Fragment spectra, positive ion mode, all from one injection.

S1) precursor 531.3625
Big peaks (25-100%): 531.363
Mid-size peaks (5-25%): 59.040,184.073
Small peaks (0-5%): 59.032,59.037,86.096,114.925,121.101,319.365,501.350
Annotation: Fragments with one fitting formula: 121.101 C9H13+, 86.096 C5H12N+. No formula scored well. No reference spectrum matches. RT 13.6 min.

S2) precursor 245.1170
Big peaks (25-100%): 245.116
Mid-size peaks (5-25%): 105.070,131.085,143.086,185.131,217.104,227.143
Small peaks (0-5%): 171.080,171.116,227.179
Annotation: Composition C15H17O3+; not identified further. Confidence 0.98. RT 13.3 min.
Peaks:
- 105.070 C8H9+ (loss of C7H8O3)
- 131.085 C10H11+ (loss of C5H6O3)
- 143.086 C11H11+ (loss of C4H6O3)
- 171.080 C12H11O+ (loss of C3H6O2)
- 171.116 C13H15+ (loss of C2H2O3)
- 245.116 C15H17O3+ (precursor)

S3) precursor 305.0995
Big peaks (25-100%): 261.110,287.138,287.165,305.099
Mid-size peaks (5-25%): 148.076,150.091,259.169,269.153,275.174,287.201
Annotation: Ion formula probably C14H18NaO6+. RT 13.2 min.

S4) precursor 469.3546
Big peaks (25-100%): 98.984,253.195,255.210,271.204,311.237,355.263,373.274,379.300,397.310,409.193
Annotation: No formula scored well. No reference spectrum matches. RT 13.2 min.

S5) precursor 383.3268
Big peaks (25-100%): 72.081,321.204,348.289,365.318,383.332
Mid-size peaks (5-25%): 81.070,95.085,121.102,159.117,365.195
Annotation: C22H43N2O3+; most likely C22H42N2O3 as [M+H]+. No structure assigned. RT 13.2 min.

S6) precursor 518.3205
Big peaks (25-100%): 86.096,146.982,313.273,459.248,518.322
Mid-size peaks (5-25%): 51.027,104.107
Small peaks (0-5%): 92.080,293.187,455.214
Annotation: C24H50NNaO7P+; most likely C24H50NO7P as [M+Na]+. No structure assigned. Confidence 0.98. RT 13.1 min.
Peaks:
- 86.096 C5H12N+
- 104.107 C5H14NO+
- 146.982 C2H5NaO4P+
- 313.273 C19H37O3+
- 459.248 C21H41NaO7P+ (loss of C3H9N)
- 518.322 C24H50NNaO7P+ (precursor)

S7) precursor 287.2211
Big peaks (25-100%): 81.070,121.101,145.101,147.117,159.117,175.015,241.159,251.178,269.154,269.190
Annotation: Ion formula probably C16H31O4+. RT 13.5 min.

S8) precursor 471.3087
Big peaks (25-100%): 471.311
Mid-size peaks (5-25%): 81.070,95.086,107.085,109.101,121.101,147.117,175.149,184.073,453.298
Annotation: Losses from the precursor: H2O to 453.298. Fragments with one fitting formula: 147.117 C11H15+, 121.101 C9H13+, 109.101 C8H13+, 107.085 C8H11+, 95.086 C7H11+, 81.070 C6H9+. No formula scored well. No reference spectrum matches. RT 13.4 min.

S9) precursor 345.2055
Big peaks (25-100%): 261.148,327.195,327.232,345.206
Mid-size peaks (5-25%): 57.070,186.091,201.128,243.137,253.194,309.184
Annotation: Losses from the precursor: H2O to 327.195, 2 H2O to 309.184. Fragments with one fitting formula: 57.070 C4H9+. No formula scored well. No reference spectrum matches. RT 13.4 min.

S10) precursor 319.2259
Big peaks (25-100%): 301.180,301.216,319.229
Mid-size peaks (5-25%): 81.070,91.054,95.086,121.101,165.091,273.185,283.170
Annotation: Losses from the precursor: H2O to 301.216, C2H6O to 273.185. Fragments with one fitting formula: 121.101 C9H13+, 95.086 C7H11+, 91.054 C7H7+, 81.070 C6H9+. Commonly read as 91.054 (benzyl or tropylium), though other structures fit. No formula scored well. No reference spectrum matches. RT 13.4 min.

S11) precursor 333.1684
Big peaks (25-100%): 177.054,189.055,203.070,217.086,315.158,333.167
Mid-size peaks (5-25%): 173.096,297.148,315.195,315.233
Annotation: Ion formula probably C19H25O5+. Confidence 0.63. RT 13.1 min.
Peaks:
- 173.096 C12H13O+ (loss of C7H12O4)
- 177.054 C10H9O3+ (loss of C9H16O2)
- 189.055 C11H9O3+ (loss of C8H16O2)
- 203.070 C12H11O3+ (loss of C7H14O2)
- 217.086 C13H13O3+ (loss of C6H12O2)
- 297.148 C19H21O3+ (loss of 2 H2O)
- 315.158 C19H23O4+ (loss of H2O)
- 333.167 C19H25O5+ (precursor)

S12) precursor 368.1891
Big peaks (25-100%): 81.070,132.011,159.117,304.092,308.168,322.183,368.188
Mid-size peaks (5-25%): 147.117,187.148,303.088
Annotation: C19H30NO4S+; most likely C19H29NO4S as [M+H]+. No structure assigned. Confidence 0.79. RT 13.3 min.
Peaks:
- 81.070 C6H9+
- 132.011 C4H6NO2S+
- 147.117 C11H15+
- 159.117 C12H15+
- 187.148 C14H19+ (loss of C5H11NO4S)
- 308.168 C17H26NO2S+ (loss of C2H4O2)
- 322.183 C18H28NO2S+ (loss of CH2O2)
- 368.188 C19H30NO4S+ (precursor)

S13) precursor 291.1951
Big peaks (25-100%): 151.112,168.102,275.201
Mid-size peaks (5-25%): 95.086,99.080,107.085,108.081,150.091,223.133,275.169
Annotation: Ion formula probably C18H27O3+. Some main peaks are unassigned, so the spectrum may be mixed. RT 13.2 min.

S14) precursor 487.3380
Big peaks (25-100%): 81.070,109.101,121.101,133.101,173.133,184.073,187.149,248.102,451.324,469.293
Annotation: Fragments with one fitting formula: 173.133 C13H17+, 133.101 C10H13+, 121.101 C9H13+, 109.101 C8H13+, 81.070 C6H9+. No formula scored well. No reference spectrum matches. RT 13.4 min.

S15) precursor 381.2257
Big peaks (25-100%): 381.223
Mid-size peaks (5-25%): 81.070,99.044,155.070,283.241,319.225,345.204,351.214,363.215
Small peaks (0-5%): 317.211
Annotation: Losses from the precursor: H2O to 363.215, CH2O to 351.214, 2 H2O to 345.204, CH2O2 + H2O to 317.211. Fragments with one fitting formula: 155.070 C8H11O3+, 99.044 C5H7O2+, 81.070 C6H9+. Ranked ion formulas (unconfirmed): C16H34ClN4O4+ (78% of fragment height). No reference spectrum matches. RT 13.2 min.

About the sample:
Species: Homo sapiens
Treatment: vegan diet
Material: stool
Method: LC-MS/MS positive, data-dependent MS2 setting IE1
Extract: lyophilized
Study: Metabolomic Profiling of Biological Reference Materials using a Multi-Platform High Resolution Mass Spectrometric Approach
